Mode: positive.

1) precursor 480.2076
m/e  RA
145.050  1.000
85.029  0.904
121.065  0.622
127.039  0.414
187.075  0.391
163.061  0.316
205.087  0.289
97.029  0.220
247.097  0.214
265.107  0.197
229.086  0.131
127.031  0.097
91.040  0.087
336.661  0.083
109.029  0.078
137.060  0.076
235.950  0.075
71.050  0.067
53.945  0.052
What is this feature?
Tentatively OCC1OC(OCCc2ccc(OC3OC(CO)C(O)C(O)C3O)cc2)C(O)C(O)C1O or a related isomer (C20H30O12, [M+NH4]+). Estimated probability 0.51. It comes off at 2.9 min.
Peak assignments: m/z 71.050 C4H7O+; m/z 85.029 C4H5O2+; m/z 91.040 C3H7O3+; m/z 97.029 C5H5O2+; m/z 109.029 C6H5O2+; m/z 121.065 C8H9O+; m/z 127.039 C6H7O3+; m/z 137.060 C8H9O2+; m/z 145.050 C6H9O4+; m/z 163.061 C6H11O5+; m/z 187.075 C12H11O2+; m/z 205.087 C12H13O3+; m/z 229.086 C14H13O3+; m/z 247.097 C14H15O4+

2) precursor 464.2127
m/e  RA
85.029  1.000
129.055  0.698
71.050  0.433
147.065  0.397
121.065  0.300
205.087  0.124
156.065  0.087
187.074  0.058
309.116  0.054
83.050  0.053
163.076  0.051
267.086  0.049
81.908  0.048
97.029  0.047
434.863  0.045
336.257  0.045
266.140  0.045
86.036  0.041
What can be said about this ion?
Tentatively CC1OC(OCC2OC(OCCc3ccc(O)cc3)C(O)C(O)C2O)C(O)C(O)C1O or a related isomer (C20H30O11, [M+NH4]+). Class: Organooxygen compounds. Estimated probability 0.51. It comes off at 2.9 min.
Peak assignments: m/z 71.050 C4H7O+; m/z 83.050 C5H7O+; m/z 85.029 C4H5O2+; m/z 97.029 C5H5O2+; m/z 121.065 C8H9O+; m/z 129.055 C6H9O3+; m/z 147.065 C6H11O4+; m/z 156.065 C7H10NO3+; m/z 163.076 C10H11O2+; m/z 205.087 C12H13O3+
Ranked candidates for C20H30O11 [M+NH4]+: crosatoside B, CC1OC(OC2C(OCCc3ccc(O)cc3)OC(CO)C(O)C2O)C(O)C(O)C1O 0.08; CC1OC(OCC2OC(Oc3ccc(CCO)cc3)C(O)C(O)C2O)C(O)C(O)C1O 0.07; CC1OC(OCC2OC(OCCc3ccc(O)cc3)C(O)C(O)C2O)C(O)C(O)C1O 0.05; not listed 0.80

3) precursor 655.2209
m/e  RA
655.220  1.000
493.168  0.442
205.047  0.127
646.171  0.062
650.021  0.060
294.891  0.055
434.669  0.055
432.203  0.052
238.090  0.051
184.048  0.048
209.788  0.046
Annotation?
Ion formula probably C28H40NaO16+. Estimated probability 0.51. It comes off at 2.9 min.
Peak assignments: m/z 205.047 C9H10NaO4+; m/z 493.168 C22H30NaO11+ (C6H10O5 lost); m/z 655.220 C28H40NaO16+ precursor

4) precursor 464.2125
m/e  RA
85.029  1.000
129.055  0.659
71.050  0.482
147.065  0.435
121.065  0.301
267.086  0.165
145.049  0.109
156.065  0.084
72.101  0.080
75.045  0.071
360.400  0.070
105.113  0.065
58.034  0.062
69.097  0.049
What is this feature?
Tentatively CC1OC(OCC2OC(OCCc3ccc(O)cc3)C(O)C(O)C2O)C(O)C(O)C1O or a related isomer (C20H30O11, [M+NH4]+). Class: Organooxygen compounds. Estimated probability 0.51. It comes off at 2.9 min.
Peak assignments: m/z 71.050 C4H7O+; m/z 75.045 C3H7O2+; m/z 85.029 C4H5O2+; m/z 121.065 C8H9O+; m/z 129.055 C6H9O3+; m/z 145.049 C6H9O4+; m/z 147.065 C6H11O4+; m/z 156.065 C7H10NO3+
Ranked candidates for C20H30O11 [M+NH4]+: crosatoside B, CC1OC(OC2C(OCCc3ccc(O)cc3)OC(CO)C(O)C2O)C(O)C(O)C1O 0.08; CC1OC(OCC2OC(Oc3ccc(CCO)cc3)C(O)C(O)C2O)C(O)C(O)C1O 0.07; CC1OC(OCC2OC(OCCc3ccc(O)cc3)C(O)C(O)C2O)C(O)C(O)C1O 0.05; not listed 0.80

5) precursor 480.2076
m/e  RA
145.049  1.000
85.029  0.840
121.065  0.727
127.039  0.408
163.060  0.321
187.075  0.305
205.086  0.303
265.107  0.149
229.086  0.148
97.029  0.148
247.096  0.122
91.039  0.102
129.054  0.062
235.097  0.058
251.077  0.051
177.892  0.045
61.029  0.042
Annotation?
Tentatively OCC1OC(OCCc2ccc(OC3OC(CO)C(O)C(O)C3O)cc2)C(O)C(O)C1O or a related isomer (C20H30O12, [M+NH4]+). Estimated probability 0.51. It comes off at 3.0 min.
Peak assignments: m/z 61.029 C2H5O2+; m/z 85.029 C4H5O2+; m/z 91.039 C3H7O3+; m/z 97.029 C5H5O2+; m/z 121.065 C8H9O+; m/z 127.039 C6H7O3+; m/z 129.054 C6H9O3+; m/z 145.049 C6H9O4+; m/z 163.060 C6H11O5+; m/z 187.075 C12H11O2+; m/z 205.086 C12H13O3+; m/z 229.086 C14H13O3+; m/z 235.097 C13H15O4+; m/z 247.096 C14H15O4+

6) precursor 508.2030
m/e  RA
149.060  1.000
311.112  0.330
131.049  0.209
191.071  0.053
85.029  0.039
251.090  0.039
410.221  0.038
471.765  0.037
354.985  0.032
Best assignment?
Ion formula probably C21H34NO13+. Estimated probability 0.83. It comes off at 3.0 min.
Peak assignments: m/z 131.049 C9H7O+; m/z 149.060 C9H9O2+; m/z 191.071 C11H11O3+; m/z 311.112 C15H19O7+ (C6H15NO6 lost)

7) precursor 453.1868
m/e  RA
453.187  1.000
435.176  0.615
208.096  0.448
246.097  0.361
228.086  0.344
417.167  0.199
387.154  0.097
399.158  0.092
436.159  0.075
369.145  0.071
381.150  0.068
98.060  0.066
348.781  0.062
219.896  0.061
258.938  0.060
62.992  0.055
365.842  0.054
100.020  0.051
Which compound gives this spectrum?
Ion formula probably C21H29N2O9+. Estimated probability 0.52. It comes off at 3.1 min.
Peak assignments: m/z 98.060 C5H8NO+; m/z 208.096 C11H14NO3+; m/z 246.097 C10H16NO6+; m/z 369.145 C20H21N2O5+ (CH8O4 lost); m/z 387.154 C20H23N2O6+ (CH6O3 lost); m/z 417.167 C21H25N2O7+ (2 H2O lost); m/z 435.176 C21H27N2O8+ (H2O lost); m/z 436.159 C21H26NO9+ (NH3 lost); m/z 453.187 C21H29N2O9+ precursor

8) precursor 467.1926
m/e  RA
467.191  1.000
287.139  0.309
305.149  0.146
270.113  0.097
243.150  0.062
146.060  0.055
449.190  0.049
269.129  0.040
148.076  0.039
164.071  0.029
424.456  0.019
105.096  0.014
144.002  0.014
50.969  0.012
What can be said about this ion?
Formula candidates: C24H27N4O6+ 0.52. Top candidate: [M+H]+ of C24H26N4O6. If C24H27N4O6+: assigned ions: 305.149 C16H21N2O4+, 287.139 C16H19N2O3+, 270.113 C16H16NO3+, 269.129 C16H17N2O2+, 243.150 C15H19N2O+, 164.071 C9H10NO2+, 148.076 C9H10NO+, 146.060 C9H8NO+. It comes off at 3.1 min.

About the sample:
Organism: Epiphyllum oxypetalum
Acquired on: Orbitrap Fusion
Setting: botanical garden, adult live plants
Material: leaf
Title: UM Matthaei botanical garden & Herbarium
Tags: Plant peptides
Accession: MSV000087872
